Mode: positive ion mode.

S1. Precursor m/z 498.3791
major, above 10% of base peak:
309.2057 [C18H29O4+ (loss of C10H23NO2)],281.2110 [C17H29O3+],157.0861 [C8H13O3+],145.0859 [C7H13O3+],133.1013 [C10H13+],121.1015 [C9H13+],117.0549 [C5H9O3+],109.1016 [C8H13+],95.0860 [C7H11+],81.0705 [C6H9+]
Annotation: Tentative composition C28H52NO6+. Retention time: 679 s.

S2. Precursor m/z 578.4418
major, above 10% of base peak:
337.2735 [C21H37O3+],237.1848 [C15H25O2+],219.1742 [C15H23O+],189.1273 [C13H17O+],177.1638 [C13H21+],151.1117 [C10H15O+],137.1325 [C10H17+],135.0804 [C9H11O+],133.1012 [C10H13+],95.0860 [C7H11+]
Annotation: Likely formula C34H56O6 ([M+NH4]+, ion C34H60NO6+). Retention time: 684 s.

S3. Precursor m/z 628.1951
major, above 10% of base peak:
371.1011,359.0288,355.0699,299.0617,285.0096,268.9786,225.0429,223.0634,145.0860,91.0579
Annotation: Reads as siloxane background ion. Retention time: 694 s.

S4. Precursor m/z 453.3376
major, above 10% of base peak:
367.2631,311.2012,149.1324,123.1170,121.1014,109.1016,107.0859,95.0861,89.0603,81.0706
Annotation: By mass alone: 149.1324 C11H17+, 123.1170 C9H15+, 121.1014 C9H13+, 109.1016 C8H13+, 107.0859 C8H11+. Retention time: 685 s.

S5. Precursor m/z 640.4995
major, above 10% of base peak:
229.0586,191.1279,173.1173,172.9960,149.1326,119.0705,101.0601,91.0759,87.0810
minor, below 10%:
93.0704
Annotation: By mass alone: 173.1173 C9H17O3+, 149.1326 C11H17+, 119.0705 C5H11O3+, 101.0601 C5H9O2+, 91.0759 C4H11O2+. Retention time: 684 s.

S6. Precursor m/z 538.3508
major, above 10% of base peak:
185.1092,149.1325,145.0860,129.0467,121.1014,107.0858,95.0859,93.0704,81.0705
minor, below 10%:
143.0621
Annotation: Formula candidates: C26H53NO8P+ (score 0.18, explains 91%). By mass alone: 149.1325 C11H17+, 145.0860 C7H13O3+, 121.1014 C9H13+, 107.0858 C8H11+, 95.0859 C7H11+, 93.0704 C7H9+. Retention time: 674 s.

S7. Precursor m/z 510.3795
major, above 10% of base peak:
429.2972,401.3039,369.2789,137.1326 [C10H17+],135.1169 [C10H15+],121.1013 [C9H13+],109.1016 [C8H13+],107.0859 [C8H11+],95.0860 [C7H11+],81.0705 [C6H9+]
Annotation: Likely formula C29H48O6 ([M+NH4]+, ion C29H52NO6+). Retention time: 697 s.

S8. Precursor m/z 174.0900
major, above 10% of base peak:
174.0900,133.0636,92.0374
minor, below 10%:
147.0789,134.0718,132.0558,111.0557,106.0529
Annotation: Mass differences fit HCN to 147.0789. By mass alone: 134.0718 C7H8N3+, 132.0558 C7H6N3+. Retention time: 706 s.

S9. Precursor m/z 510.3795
major, above 10% of base peak:
401.3018,369.2784,149.1326 [C11H17+],135.1168 [C10H15+],123.1168 [C9H15+],121.1014 [C9H13+],109.1015 [C8H13+],107.0859 [C8H11+],95.0860 [C7H11+],81.0705 [C6H9+]
Annotation: Likely formula C29H48O6 ([M+NH4]+, ion C29H52NO6+). Retention time: 705 s.

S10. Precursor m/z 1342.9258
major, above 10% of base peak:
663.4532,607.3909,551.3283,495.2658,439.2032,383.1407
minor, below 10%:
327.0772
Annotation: Tentative composition C84H130NO8P2+. This ion alone may not settle the call. Some main peaks are unassigned, so the spectrum may be mixed. Retention time: 723 s.

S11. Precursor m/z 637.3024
major, above 10% of base peak:
637.3017 [C37H41N4O6+ precursor],605.2755 [C36H37N4O5+ (loss of CH4O)],577.2792,564.2734,545.2561,491.2443 [C31H31N4O2+ (loss of C6H10O4)]
minor, below 10%:
487.2504 [C32H31N4O+ (loss of C5H10O5)],133.1015 [C10H13+],95.0862 [C7H11+],81.0707 [C6H9+]
Annotation: Likely formula C37H40N4O6 ([M+H]+, ion C37H41N4O6+). Class: Tetrapyrroles and derivatives. This scan alone may not settle the call. Retention time: 692 s.

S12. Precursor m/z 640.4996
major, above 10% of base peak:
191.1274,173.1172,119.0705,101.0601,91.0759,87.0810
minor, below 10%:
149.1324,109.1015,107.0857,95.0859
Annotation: By mass alone: 173.1172 C9H17O3+, 149.1324 C11H17+, 119.0705 C5H11O3+, 109.1015 C8H13+, 107.0857 C8H11+, 101.0601 C5H9O2+, 95.0859 C7H11+, 91.0759 C4H11O2+. Retention time: 689 s.

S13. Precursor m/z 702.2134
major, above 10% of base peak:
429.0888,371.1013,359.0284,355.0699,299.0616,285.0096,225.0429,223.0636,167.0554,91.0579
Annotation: Reads as siloxane background ion. Retention time: 709 s.

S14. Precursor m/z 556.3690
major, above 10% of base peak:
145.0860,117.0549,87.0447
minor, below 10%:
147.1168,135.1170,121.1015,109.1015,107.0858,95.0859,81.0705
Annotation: Formula candidates: C26H54NO11+ (score 0.71, explains 82%). If right, neutral C26H50O11, [M+NH4]+. Assuming C26H54NO11+: fragments: 147.1168 C11H15+, 145.0860 C7H13O3+, 135.1170 C10H15+, 121.1015 C9H13+, 117.0549 C5H9O3+, 109.1015 C8H13+, 107.0858 C8H11+, 95.0859 C7H11+, 87.0447 C4H7O2+, 81.0705 C6H9+. Retention time: 691 s.

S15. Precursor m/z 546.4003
major, above 10% of base peak:
189.1637 [C14H21+],149.1325 [C11H17+],147.1169 [C11H15+],131.0704 [C6H11O3+],121.1014 [C9H13+],107.0859 [C8H11+],105.0702 [C8H9+],95.0859 [C7H11+],93.0704 [C7H9+],81.0705 [C6H9+]
Annotation: Tentative composition C29H56NO8+. Retention time: 678 s.

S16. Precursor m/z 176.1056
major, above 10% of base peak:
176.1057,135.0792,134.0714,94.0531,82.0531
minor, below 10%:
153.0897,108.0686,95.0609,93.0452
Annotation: By mass alone: 134.0714 C7H8N3+. Retention time: 712 s.

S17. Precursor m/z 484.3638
major, above 10% of base peak:
403.2816,385.2700,375.2889 [C24H39O3+ (loss of C3H11NO3)],343.2634,145.0860 [C7H13O3+],135.1170 [C10H15+],117.0549 [C5H9O3+],109.1015 [C8H13+],95.0861 [C7H11+],81.0705 [C6H9+]
Annotation: Likely formula C27H46O6 ([M+NH4]+, ion C27H50NO6+). This scan alone may not settle the call. Retention time: 687 s.

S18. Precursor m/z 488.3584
major, above 10% of base peak:
189.1637 [C14H21+],149.1324 [C11H17+],147.1168 [C11H15+],131.0703 [C6H11O3+],121.1014 [C9H13+],107.0859 [C8H11+],93.0704 [C7H9+],91.0547 [C7H7+],81.0705 [C6H9+]
minor, below 10%:
95.0859 [C7H11+]
Annotation: Tentative composition C26H50NO7+. Retention time: 672 s.

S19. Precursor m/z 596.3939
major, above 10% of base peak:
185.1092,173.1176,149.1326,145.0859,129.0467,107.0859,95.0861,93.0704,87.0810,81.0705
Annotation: By mass alone: 173.1176 C9H17O3+, 149.1326 C11H17+, 145.0859 C7H13O3+, 107.0859 C8H11+, 93.0704 C7H9+. Retention time: 682 s.

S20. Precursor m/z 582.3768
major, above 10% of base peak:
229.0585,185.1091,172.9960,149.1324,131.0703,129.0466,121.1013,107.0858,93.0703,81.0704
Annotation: Formula candidates: C28H57NO9P+ (score 0.38, explains 95%). By mass alone: 149.1324 C11H17+, 131.0703 C6H11O3+, 121.1013 C9H13+, 107.0858 C8H11+, 93.0703 C7H9+. Retention time: 671 s.

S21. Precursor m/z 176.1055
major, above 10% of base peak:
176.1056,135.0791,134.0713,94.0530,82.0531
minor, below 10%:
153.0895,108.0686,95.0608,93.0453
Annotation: By mass alone: 134.0713 C7H8N3+. Retention time: 724 s.

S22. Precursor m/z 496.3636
major, above 10% of base peak:
415.2805,397.2700,387.2885 [C25H39O3+ (loss of C3H11NO3)],355.2628,135.1169 [C10H15+],121.1014 [C9H13+],109.1015 [C8H13+],107.0859 [C8H11+],95.0860 [C7H11+],81.0705 [C6H9+]
Annotation: Likely formula C28H46O6 ([M+NH4]+, ion C28H50NO6+). Retention time: 688 s.

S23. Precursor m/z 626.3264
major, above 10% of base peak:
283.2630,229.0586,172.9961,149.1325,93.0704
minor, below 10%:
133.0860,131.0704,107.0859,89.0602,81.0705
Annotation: By mass alone: 149.1325 C11H17+, 131.0704 C6H11O3+, 107.0859 C8H11+, 93.0704 C7H9+, 89.0602 C4H9O2+. Retention time: 677 s.

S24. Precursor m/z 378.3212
major, above 10% of base peak:
179.0914 [C7H15O5+ (loss of C13H29N)],117.0549 [C5H9O3+],85.1018 [C6H13+]
minor, below 10%:
107.0706 [C4H11O3+],87.0446 [C4H7O2+]
Annotation: [M+NH4]+ of C20H40O5; a weak lead is methyl 2-[2-(2-tridecoxyethoxy)ethoxy]acetate, CCCCCCCCCCCCCOCCOCCOCC(=O)OC or something close to it. Retention time: 673 s.
Ranked candidates for C20H40O5 [M+NH4]+: methyl 2-[2-(2-tridecoxyethoxy)ethoxy]acetate, CCCCCCCCCCCCCOCCOCCOCC(=O)OC 54% | other 46%

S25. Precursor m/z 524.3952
major, above 10% of base peak:
157.0860 [C8H13O3+],149.1327 [C11H17+],125.0600 [C7H9O2+],121.1014 [C9H13+],115.0756 [C6H11O2+],109.1014 [C8H13+],107.0857 [C8H11+],97.0652 [C6H9O+],95.0860 [C7H11+],81.0704 [C6H9+]
Annotation: Tentative composition C30H54NO6+. Retention time: 688 s.

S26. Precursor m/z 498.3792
major, above 10% of base peak:
431.3135,417.2989,399.2882,389.3047 [C25H41O3+ (loss of C3H11NO3)],357.2789,217.1587 [C15H21O+],145.0861 [C7H13O3+],117.0549 [C5H9O3+],109.1015 [C8H13+],95.0860 [C7H11+]
Annotation: Tentative composition C28H52NO6+. Retention time: 686 s.

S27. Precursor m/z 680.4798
major, above 10% of base peak:
663.4533 [C42H64O4P+ (loss of NH3)],607.3909 [C38H56O4P+ (loss of C4H11N)],551.3283 [C34H48O4P+ (loss of C8H19N)],495.2657 [C30H40O4P+ (loss of C12H27N)],439.2031 [C26H32O4P+],383.1404 [C22H24O4P+],327.0778 [C18H16O4P+]
Annotation: Likely Tris(2,4-di-tert-butylphenyl)phosphate, CC(C)(C)c1ccc(OP(=O)(Oc2ccc(C(C)(C)C)cc2C(C)(C)C)Oc2ccc(C(C)(C)C)cc2C(C)(C)C)c(C(C)(C)C)c1 (C42H63O4P, [M+NH4]+). Retention time: 721 s.
Ranked candidates for C42H63O4P [M+NH4]+: Tris(2,4-di-tert-butylphenyl)phosphate, CC(C)(C)c1ccc(OP(=O)(Oc2ccc(C(C)(C)C)cc2C(C)(C)C)Oc2ccc(C(C)(C)C)cc2C(C)(C)C)c(C(C)(C)C)c1 84% | other 16%

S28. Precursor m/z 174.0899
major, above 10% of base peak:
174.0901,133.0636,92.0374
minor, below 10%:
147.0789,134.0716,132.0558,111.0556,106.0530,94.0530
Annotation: Mass differences fit HCN to 147.0789. By mass alone: 134.0716 C7H8N3+, 132.0558 C7H6N3+. Retention time: 718 s.

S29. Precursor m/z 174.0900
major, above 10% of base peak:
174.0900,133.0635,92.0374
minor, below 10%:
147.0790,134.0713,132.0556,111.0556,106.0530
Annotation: By mass alone: 134.0713 C7H8N3+, 132.0556 C7H6N3+. Retention time: 699 s.

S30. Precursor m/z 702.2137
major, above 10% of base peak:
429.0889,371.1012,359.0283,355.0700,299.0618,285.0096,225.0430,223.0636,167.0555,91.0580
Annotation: Unknown. Retention time: 716 s.

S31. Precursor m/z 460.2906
major, above 10% of base peak:
237.1483 [C14H21O3+],219.1381 [C14H19O2+],191.1432 [C13H19O+],179.1066 [C11H15O2+],161.0962 [C11H13O+],133.1013 [C10H13+],131.0705 [C6H11O3+],105.0703 [C8H9+],93.0704 [C7H9+],91.0550 [C7H7+]
Annotation: Likely formula C23H38O8 ([M+NH4]+, ion C23H42NO8+). Retention time: 715 s.

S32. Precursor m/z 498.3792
major, above 10% of base peak:
431.3110,417.2982,399.2873,389.3043 [C25H41O3+ (loss of C3H11NO3)],357.2785,145.0861 [C7H13O3+],121.1013 [C9H13+],117.0548 [C5H9O3+],109.1016 [C8H13+],95.0860 [C7H11+]
Annotation: Likely formula C28H48O6 ([M+NH4]+, ion C28H52NO6+). Retention time: 692 s.

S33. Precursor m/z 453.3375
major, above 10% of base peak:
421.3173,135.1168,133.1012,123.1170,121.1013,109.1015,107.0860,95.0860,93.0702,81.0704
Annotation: By mass alone: 135.1168 C10H15+, 133.1012 C10H13+, 123.1170 C9H15+, 121.1013 C9H13+, 109.1015 C8H13+, 107.0860 C8H11+, 95.0860 C7H11+, 93.0702 C7H9+. Retention time: 691 s.

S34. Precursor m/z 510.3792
major, above 10% of base peak:
443.3130,255.2320 [C16H31O2+],157.0860 [C8H13O3+],149.1325 [C11H17+],121.1014 [C9H13+],117.0549 [C5H9O3+],109.1015 [C8H13+],107.0859 [C8H11+],95.0859 [C7H11+],81.0705 [C6H9+]
Annotation: Tentative composition C29H52NO6+. Retention time: 684 s.

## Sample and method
Source given for the study: environmental samples
Instrument: Q Exactive
Study design: Coastal seawater samples from Algoa Bay, South Africa, collected in 2019, were extracted and profiled by untargeted LC-MS/MS to characterise dissolved organic matter. Runs include DOM samples, Green and Salty sample groups, blanks and pooled QCs.
Preparation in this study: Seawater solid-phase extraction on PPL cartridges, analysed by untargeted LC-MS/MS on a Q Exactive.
Material: coastal sea water DOM
Extract: PPL solid-phase extraction
Study: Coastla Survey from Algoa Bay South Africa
